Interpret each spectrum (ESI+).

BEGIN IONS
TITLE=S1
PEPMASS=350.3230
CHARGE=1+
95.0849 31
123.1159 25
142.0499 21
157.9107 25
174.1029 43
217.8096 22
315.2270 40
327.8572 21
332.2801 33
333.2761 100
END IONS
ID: Small ions: 123.1159 C9H15+, 95.0849 C7H11+. Formula: undetermined. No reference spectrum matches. RT = 1227 s

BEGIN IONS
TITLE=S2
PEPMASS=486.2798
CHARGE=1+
199.0813 6
337.1805 28 C25H23N+•
338.2077 100 C22H28NO2+ (loss of C6H12O4)
353.1798 6
354.1953 10 C26H26O+•
425.2153 6
443.2515 58
450.3041 9
468.3235 13
469.2945 9
END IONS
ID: Best ion formula, uncertain: C28H40NO6+. This scan alone may not settle the call. (p = 0.73). RT = 1237 s

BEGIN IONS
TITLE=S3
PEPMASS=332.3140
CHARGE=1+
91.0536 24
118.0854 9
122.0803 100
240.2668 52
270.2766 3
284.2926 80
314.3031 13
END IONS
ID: Precursor loses H2O to 314.3031. Ranked ion formulas (unconfirmed): C19H42NO3+ (100% of fragment height). If right, neutral C19H41NO3, [M+H]+. If C19H42NO3+: fragments: 314.3031 C19H40NO2+, 284.2926 C18H38NO+, 240.2668 C16H34N+, 122.0803 C4H12NO3+, 118.0854 C5H12NO2+, 91.0536 C7H7+. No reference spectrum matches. RT = 1239 s

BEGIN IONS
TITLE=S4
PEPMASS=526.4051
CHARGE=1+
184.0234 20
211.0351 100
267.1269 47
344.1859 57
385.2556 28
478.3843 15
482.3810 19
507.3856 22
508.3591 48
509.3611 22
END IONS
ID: Best ion formula, uncertain: C30H56NO6+. This scan alone may not settle the call. RT = 1240 s

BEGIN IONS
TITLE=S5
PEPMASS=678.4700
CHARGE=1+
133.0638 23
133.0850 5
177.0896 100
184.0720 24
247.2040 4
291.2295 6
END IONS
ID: Small ions: 133.0850 C6H13O3+. Ranked ion formulas (unconfirmed): C33H69NNaO11+ (100% of fragment height). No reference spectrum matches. RT = 1253 s

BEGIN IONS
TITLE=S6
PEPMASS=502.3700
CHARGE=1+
121.0636 34 C8H9O+
133.0846 88
165.0897 57 C10H13O2+
209.1147 27 C12H17O3+
247.2033 39 C17H27O+
291.2287 57
339.2867 38 C21H39O3+ (loss of C6H13NO4)
359.2025 38 C18H31O7+ (loss of C9H21N)
361.2710 100
459.2437 48
END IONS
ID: Best ion formula, uncertain: C27H52NO7+. (p = 0.70). RT = 1254 s.
Possible structures for C27H48O7 [M+NH4]+ (probability): CCCCCCCCCc1ccc(OCCOCCOCCOCCOCCOCCO)cc1 39%; CCCCCCCCCc1ccccc1OCCOCCOCCOCCOCCOCCO 3%; something else 58%

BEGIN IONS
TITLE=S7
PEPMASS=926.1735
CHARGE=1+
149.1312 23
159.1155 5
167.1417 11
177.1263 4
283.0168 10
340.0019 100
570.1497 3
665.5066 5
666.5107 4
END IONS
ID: Small ions: 167.1417 C11H19O+, 159.1155 C12H15+, 149.1312 C11H17+. Formula: undetermined. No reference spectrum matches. RT = 1255 s

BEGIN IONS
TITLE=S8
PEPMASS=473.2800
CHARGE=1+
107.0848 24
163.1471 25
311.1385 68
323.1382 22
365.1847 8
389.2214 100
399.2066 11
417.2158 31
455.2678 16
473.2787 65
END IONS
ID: Small ions: 163.1471 C12H19+, 107.0848 C8H11+. Formula: undetermined. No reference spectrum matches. RT = 1264 s

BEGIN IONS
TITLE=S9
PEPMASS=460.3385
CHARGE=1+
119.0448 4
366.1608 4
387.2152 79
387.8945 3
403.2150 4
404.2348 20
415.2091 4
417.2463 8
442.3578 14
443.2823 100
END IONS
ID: Best ion formula, uncertain: C28H46NO4+. This scan alone may not settle the call. Much of the strong signal is not assigned to this ion. RT = 1271 s

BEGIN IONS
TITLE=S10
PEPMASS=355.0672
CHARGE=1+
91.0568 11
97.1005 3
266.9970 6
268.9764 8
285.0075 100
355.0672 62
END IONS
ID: Reads as siloxane background ion. (p = 0.95). RT = 1273 s

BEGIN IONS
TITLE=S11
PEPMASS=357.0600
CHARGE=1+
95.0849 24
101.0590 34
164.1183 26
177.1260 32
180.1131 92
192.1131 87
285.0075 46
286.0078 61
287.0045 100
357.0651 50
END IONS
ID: Small ions: 101.0590 C5H9O2+, 95.0849 C7H11+. Formula: undetermined. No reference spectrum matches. RT = 1283 s

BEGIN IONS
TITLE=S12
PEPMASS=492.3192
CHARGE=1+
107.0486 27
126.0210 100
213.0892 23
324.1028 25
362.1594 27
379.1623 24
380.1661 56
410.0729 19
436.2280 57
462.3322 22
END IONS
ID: Best ion formula, uncertain: C28H47NO4P+. This ion alone may not settle the call. RT = 1291 s

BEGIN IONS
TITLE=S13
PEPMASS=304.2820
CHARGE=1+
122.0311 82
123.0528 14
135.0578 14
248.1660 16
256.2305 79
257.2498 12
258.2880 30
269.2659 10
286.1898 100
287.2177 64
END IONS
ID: The ion is C17H38NO3+. This scan alone may not settle the call. RT = 1301 s

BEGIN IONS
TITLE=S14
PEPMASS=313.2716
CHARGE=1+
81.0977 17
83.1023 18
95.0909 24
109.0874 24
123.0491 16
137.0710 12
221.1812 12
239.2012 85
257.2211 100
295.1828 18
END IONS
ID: The ion is C19H37O3+. This scan alone may not settle the call. Much of the strong signal is not assigned to this ion. RT = 1307 s

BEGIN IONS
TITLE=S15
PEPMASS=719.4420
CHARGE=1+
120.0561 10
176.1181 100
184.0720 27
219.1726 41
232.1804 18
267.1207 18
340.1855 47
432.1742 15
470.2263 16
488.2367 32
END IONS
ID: Ranked ion formulas (unconfirmed): C39H63N2O10+ (100% of fragment height). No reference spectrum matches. RT = 1310 s

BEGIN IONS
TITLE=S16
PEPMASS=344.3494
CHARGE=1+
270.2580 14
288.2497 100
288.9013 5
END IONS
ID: Best ion formula, uncertain: C21H46NO2+. Much of the strong signal is not assigned to this ion. RT = 1315 s

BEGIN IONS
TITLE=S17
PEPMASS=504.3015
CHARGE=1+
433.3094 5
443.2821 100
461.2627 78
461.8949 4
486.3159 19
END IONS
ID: Best ion formula, uncertain: C23H48NNaO7P+. RT = 1318 s

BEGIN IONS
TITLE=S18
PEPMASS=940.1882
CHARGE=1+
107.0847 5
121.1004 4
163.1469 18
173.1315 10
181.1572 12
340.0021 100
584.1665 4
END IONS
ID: Small ions: 173.1315 C13H17+, 163.1469 C12H19+. Formula: undetermined. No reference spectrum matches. RT = 1322 s

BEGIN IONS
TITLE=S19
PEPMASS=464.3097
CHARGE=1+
155.0093 100 C3H8O5P+
171.1369 11 C10H19O2+
177.0896 91 C11H13O2+
292.2979 68 C20H38N+ (loss of C3H9O6P)
310.3084 73 C20H40NO+ (loss of C3H7O5P)
314.3030 10 C19H40NO2+ (loss of C4H7O4P)
341.3013 12 C21H41O3+ (loss of C2H6NO3P)
427.3146 67
428.3176 52
446.2984 17 C23H45NO5P+ (loss of H2O)
END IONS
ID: Ion C23H47NO6P+, likely [M+H]+ of C23H46NO6P; structure open. Class: Glycerophospholipids. (p = 0.74). RT = 1328 s

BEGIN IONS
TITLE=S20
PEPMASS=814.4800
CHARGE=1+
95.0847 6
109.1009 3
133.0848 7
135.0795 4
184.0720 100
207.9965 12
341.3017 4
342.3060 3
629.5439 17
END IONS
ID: Small ions: 133.0848 C6H13O3+, 95.0847 C7H11+. Formula: undetermined. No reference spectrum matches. RT = 1350 s

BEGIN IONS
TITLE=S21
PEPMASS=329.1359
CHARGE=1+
98.9837 5
129.0900 100 C7H13O2+
130.0931 8
226.2512 99
227.2546 23
269.1152 20 C17H17O3+ (loss of C2H4O2)
287.1253 13 C17H19O4+ (loss of C2H2O)
311.1269 4
311.2349 5
329.1339 69 precursor
END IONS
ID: Best ion formula, uncertain: C19H21O5+. This scan alone may not settle the call. (p = 0.69). RT = 1355 s

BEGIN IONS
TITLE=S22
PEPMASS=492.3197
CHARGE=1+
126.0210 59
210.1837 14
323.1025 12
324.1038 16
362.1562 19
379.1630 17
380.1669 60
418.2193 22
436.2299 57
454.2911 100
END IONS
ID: The ion is C28H47NO4P+. This ion alone may not settle the call. RT = 1357 s

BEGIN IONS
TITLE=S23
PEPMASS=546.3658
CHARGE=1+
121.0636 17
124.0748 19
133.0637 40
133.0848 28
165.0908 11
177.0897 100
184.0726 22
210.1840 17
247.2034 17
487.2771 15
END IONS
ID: Small ions: 133.0848 C6H13O3+, 124.0748 C7H10NO+. Commonly read as 133.0848 (polyethylene glycol unit), though other structures fit. Formula: undetermined. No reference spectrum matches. RT = 1361 s

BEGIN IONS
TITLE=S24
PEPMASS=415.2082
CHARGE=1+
119.0846 100 C9H11+
315.2265 18
345.2370 13
END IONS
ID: Best ion formula, uncertain: C24H31O6+. (p = 0.65). RT = 1366 s.
Possible structures for C24H30O6 [M+H]+ (probability): Dimethyldibenzylidene sorbitol, Cc1ccc(C2OC3COC(c4ccc(C)c(C)c4)OC3C(C(O)CO)O2)cc1C 17%; CCc1ccc(C2OC3COC(c4ccc(CC)cc4)OC3C(C(O)CO)O2)cc1 9%; something else 74%

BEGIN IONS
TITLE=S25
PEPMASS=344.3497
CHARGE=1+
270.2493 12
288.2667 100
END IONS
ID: The ion is C21H46NO2+. This scan alone may not settle the call. Much of the strong signal is not assigned to this ion. RT = 1381 s

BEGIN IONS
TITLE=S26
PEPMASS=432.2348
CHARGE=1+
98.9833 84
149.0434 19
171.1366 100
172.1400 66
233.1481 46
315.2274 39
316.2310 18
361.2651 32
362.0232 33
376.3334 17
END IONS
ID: Small ions: 171.1366 C10H19O2+, 149.0434 C5H9O5+. Formula: undetermined. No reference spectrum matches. RT = 1382 s

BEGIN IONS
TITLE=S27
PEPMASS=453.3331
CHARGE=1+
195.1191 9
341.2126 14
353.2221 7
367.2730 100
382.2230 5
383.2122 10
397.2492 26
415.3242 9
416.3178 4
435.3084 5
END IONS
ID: Best ion formula, uncertain: C30H45O3+. This scan alone may not settle the call. Much of the strong signal is not assigned to this ion. RT = 1389 s

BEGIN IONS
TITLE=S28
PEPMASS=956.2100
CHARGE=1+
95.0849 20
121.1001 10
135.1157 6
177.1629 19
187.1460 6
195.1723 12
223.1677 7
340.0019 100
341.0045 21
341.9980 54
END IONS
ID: Small ions: 135.1157 C10H15+, 121.1001 C9H13+, 95.0849 C7H11+. Formula: undetermined. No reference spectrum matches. RT = 1390 s

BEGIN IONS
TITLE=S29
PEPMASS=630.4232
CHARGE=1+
109.1004 15 C8H13+
155.1054 38 C9H15O2+
172.1318 57 C9H18NO2+
173.1158 12
291.1122 12 C16H20O3P+
347.1743 100 C20H28O3P+
403.2365 31 C24H36O3P+
483.2620 7
501.2733 5 C29H42O5P+ (loss of C8H19N)
539.3239 6
END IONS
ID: Best ion formula, uncertain: C37H61NO5P+. (p = 0.66). RT = 1399 s

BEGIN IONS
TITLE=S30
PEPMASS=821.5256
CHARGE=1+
121.1003 4 C9H13+
129.0530 7 C6H9O3+
135.1155 6 C10H15+
184.0720 21 C9H12O4+•
269.2248 5 C20H29+
293.2234 10 C22H29+
311.2343 20 C22H31O+
339.2869 100 C21H39O3+
385.2705 26 C25H37O3+
483.2434 5
END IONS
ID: Ion C46H78O10P+, likely [M+H]+ of C46H77O10P; structure open. Class: Glycerophospholipids. (p = 0.88). RT = 1409 s

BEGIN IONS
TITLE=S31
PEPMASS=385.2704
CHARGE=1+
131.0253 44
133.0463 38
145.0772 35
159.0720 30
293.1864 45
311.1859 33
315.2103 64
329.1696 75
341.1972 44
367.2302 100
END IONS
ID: The ion is C25H37O3+. This scan alone may not settle the call. Much of the strong signal is not assigned to this ion. RT = 1410 s

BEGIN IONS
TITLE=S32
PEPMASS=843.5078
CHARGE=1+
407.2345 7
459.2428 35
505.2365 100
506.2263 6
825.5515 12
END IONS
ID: Best ion formula, uncertain: C46H77NaO10P+. This scan alone may not settle the call. RT = 1415 s

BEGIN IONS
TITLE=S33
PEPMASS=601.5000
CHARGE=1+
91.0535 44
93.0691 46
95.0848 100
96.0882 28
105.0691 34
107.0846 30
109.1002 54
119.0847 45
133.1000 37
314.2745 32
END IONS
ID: Small ions: 133.1000 C10H13+, 119.0847 C9H11+, 109.1002 C8H13+, 107.0846 C8H11+, 105.0691 C8H9+, 95.0848 C7H11+, 93.0691 C7H9+, 91.0535 C7H7+. Commonly read as 91.0535 (benzyl or tropylium), though other structures fit. Formula: undetermined. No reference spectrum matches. RT = 1446 s

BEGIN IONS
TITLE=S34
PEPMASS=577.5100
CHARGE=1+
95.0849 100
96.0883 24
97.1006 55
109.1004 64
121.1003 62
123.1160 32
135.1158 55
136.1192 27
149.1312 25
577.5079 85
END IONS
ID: Small ions: 149.1312 C11H17+, 135.1158 C10H15+, 123.1160 C9H15+, 121.1003 C9H13+, 109.1004 C8H13+, 97.1006 C7H13+, 95.0849 C7H11+. Ranked ion formulas (unconfirmed): C32H69N2O6+ (72% of fragment height). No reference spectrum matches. RT = 1449 s

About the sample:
Organism: Homo sapiens
Mass spectrometer: LTQ Orbitrap Velos
Study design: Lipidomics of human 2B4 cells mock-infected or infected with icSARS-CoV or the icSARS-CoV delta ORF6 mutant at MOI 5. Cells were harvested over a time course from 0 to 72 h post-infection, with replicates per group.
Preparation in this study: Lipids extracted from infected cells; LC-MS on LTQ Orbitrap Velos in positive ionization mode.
Dose: MOI 5
Material: cells
Strain: 2B4
Method: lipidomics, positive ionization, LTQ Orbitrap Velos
Treatment: icSARS-CoV infection
Time: 60 h post-infection
Dataset: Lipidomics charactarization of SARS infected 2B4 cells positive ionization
